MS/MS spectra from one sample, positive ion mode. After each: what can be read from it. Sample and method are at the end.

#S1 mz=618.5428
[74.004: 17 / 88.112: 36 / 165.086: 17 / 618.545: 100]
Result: A weak lead: Cer 37:1;O3, C37H73NO4, [M+Na]+. This ion alone may not settle the call. (p = 0.59) The spectrum may be mixed. Retention 15.8 min. Energy setting: 30.
Peak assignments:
  88.112 C5H14N+
  618.545 C37H73NNaO4+ precursor

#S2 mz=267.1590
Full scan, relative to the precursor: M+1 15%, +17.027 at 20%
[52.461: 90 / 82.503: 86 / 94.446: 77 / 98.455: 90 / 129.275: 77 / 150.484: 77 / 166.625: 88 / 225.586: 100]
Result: Tentative composition C15H23O4+. This scan alone may not settle the call. Some main peaks are unassigned, so the spectrum may be mixed. Retention 15.9 min. Energy setting: 30.

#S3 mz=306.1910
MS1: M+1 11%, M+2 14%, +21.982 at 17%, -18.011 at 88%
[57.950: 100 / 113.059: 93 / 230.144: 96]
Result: Tentative composition C14H28NO6+. This ion alone may not settle the call. Retention 15.8 min. Energy setting: 30.

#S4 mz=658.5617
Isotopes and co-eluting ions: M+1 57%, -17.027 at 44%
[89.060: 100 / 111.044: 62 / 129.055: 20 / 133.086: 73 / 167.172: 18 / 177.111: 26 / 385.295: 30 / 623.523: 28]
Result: C38H76NO7+; most likely C38H72O7 as [M+NH4]+. No structure assigned. (p = 0.87). Retention 15.8 min. Energy setting: 30.
Chance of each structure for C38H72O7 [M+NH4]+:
  CCCCCCCCCCCCCCCC(=O)OCC(OC(=O)CCCCCCCCCCCCCCC)C1OCC(O)C1O (in silico), p=0.07
  CC(C)CCCCCCCCCCCCC(=O)OCC(OC(=O)CCCCCCCCCCCCC(C)C)C1OCC(O)C1O (in silico), p=0.06
  CCCCCCCCCCCCCCCC(=O)OC(CO)C1OCC(O)C1OC(=O)CCCCCCCCCCCCCCC, p=0.04
  not listed, p=0.83
Peak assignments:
  111.044 C6H7O2+
  129.055 C6H9O3+
  385.295 C22H41O5+
  623.523 C38H71O6+ (H2O + NH3 lost)

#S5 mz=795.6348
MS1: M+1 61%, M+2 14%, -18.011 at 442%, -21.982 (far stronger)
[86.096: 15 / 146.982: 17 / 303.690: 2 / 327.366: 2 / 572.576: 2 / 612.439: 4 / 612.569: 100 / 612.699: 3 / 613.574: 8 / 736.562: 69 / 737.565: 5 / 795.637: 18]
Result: C44H89N2NaO6P+; most likely C44H89N2O6P as [M+Na]+. No structure assigned. Likely class: Sphingolipids. (p = 0.76). Retention 15.9 min. Energy setting: 30.
Peak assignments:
  86.096 C5H12N+
  146.982 C2H5NaO4P+
  736.562 C41H80NNaO6P+ (C3H9N lost)
  795.637 C44H89N2NaO6P+ precursor

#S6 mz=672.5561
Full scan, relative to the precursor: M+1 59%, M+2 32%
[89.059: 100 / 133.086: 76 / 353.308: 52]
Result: Tentative composition C42H74NO5+. Retention 15.8 min. Energy setting: 30.

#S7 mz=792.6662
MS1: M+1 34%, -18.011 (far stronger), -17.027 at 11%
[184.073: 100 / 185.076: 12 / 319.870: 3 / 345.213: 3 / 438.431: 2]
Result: Tentative composition C44H92N2O7P+. What was isolated is the M+1 isotope of that ion. (p = 0.71). Retention 15.9 min. Energy setting: 30.

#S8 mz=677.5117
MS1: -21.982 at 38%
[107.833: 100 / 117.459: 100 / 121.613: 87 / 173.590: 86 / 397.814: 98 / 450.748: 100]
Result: Ion formula C42H70NaO5+; adduct and structure open. This ion alone may not settle the call. Some main peaks are unassigned, so the spectrum may be mixed. Retention 15.8 min. Energy setting: 30.

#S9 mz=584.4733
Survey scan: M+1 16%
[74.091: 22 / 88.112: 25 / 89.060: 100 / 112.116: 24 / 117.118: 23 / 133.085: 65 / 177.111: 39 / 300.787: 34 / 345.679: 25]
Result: Tentative composition C30H66NO9+. (p = 0.69). Retention 15.8 min. Energy setting: 30.
Peak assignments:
  89.060 C4H9O2+
  133.085 C6H13O3+
  177.111 C8H17O4+

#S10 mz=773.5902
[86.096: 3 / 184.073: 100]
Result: Tentative composition C43H83NO8P+. The spectrum may be mixed. Retention 15.9 min. Energy setting: 30.

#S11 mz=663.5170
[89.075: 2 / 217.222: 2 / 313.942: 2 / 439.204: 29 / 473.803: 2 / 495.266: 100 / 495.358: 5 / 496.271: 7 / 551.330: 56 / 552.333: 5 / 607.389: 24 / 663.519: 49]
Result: Ion formula C38H72NaO7+; adduct and structure open. This ion alone may not settle the call. Some main peaks are unassigned, so the spectrum may be mixed. The spectrum may be mixed. Retention 15.9 min. Energy setting: 30.

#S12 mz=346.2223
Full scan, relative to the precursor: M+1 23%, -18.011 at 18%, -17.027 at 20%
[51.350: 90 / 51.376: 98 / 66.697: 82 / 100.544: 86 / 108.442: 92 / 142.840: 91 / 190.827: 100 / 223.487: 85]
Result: Tentative composition C17H32NO6+. This scan alone may not settle the call. Some main peaks are unassigned, so the spectrum may be mixed. Retention 15.9 min. Energy setting: 30.

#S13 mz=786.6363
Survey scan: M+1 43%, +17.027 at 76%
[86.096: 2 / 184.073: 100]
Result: Tentative composition C45H89NO7P+. (p = 0.88). Retention 15.8 min. Energy setting: 30.
Peak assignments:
  184.073 C5H15NO4P+

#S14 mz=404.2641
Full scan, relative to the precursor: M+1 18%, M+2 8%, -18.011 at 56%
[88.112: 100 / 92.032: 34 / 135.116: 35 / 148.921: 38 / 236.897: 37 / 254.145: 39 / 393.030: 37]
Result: Tentative composition C20H38NO7+. This scan alone may not settle the call. Some main peaks are unassigned, so the spectrum may be mixed. Retention 15.9 min. Energy setting: 30.

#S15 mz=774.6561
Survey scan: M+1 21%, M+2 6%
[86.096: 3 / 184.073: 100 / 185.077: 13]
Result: Lipid SM 39:1;O2 (C44H89N2O6P, [M+H]+); chains and positions are not fixed. What was isolated is the M+1 isotope of that ion. (p = 0.90). Retention 15.8 min. Energy setting: 30.

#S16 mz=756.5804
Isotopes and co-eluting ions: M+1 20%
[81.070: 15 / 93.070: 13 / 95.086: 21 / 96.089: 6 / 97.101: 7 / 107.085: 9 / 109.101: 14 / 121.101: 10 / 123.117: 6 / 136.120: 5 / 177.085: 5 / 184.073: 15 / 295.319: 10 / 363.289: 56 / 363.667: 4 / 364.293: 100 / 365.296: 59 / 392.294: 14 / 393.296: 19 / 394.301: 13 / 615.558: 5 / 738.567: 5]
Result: Low-mass fragments fit 123.117 C9H15+, 121.101 C9H13+, 109.101 C8H13+, 107.085 C8H11+, 97.101 C7H13+, 95.086 C7H11+, 93.070 C7H9+, 81.070 C6H9+. Retention 15.9 min. Energy setting: 30.

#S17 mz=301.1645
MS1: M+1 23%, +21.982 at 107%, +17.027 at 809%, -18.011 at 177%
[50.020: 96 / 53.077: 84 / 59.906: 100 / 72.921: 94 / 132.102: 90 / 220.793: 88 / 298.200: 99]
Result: Tentative composition C15H25O6+. This ion alone may not settle the call. Some main peaks are unassigned, so the spectrum may be mixed. Retention 15.8 min. Energy setting: 30.

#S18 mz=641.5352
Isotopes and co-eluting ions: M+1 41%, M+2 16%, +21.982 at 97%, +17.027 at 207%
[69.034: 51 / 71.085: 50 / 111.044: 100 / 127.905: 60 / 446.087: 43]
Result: Tentative composition C38H73O7+. This ion alone may not settle the call. (p = 0.67). Retention 15.9 min. Energy setting: 30.
Peak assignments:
  69.034 C4H5O+
  71.085 C5H11+
  111.044 C6H7O2+

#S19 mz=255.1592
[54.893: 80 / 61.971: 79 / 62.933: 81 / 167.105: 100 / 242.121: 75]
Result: Tentative composition C14H23O4+. This scan alone may not settle the call. Some main peaks are unassigned, so the spectrum may be mixed. The spectrum may be mixed. Retention 15.8 min. Energy setting: 30.

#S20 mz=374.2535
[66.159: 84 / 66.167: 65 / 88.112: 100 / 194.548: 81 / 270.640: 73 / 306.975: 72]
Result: Tentative composition C19H36NO6+. This scan alone may not settle the call. Some main peaks are unassigned, so the spectrum may be mixed. The spectrum may be mixed. Retention 15.9 min. Energy setting: 30.

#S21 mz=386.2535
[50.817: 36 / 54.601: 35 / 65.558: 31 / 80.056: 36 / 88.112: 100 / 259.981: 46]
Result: Tentative composition C20H36NO6+. This scan alone may not settle the call. Some main peaks are unassigned, so the spectrum may be mixed. The spectrum may be mixed. Retention 15.9 min. Energy setting: 30.

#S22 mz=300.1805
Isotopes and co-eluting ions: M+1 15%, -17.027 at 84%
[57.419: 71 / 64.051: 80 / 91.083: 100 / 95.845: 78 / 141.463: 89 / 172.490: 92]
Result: Tentative composition C15H26NO5+. This ion alone may not settle the call. Some main peaks are unassigned, so the spectrum may be mixed. Retention 15.9 min. Energy setting: 30.

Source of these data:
Organism or sample type: Caenorhabditis elegans
Mass spectrometer: Thermo Orbitrap ID-X Tribrid
Material: whole worms (day 1 adults)
Genotype: osm-8(dr170) mutant
Method: positive mode lipidomics, C18
Time: day 1 adult
Medium: NGM plates with OP50, 51 mM NaCl
Run details: sample source: C.Elegans tissue
Study: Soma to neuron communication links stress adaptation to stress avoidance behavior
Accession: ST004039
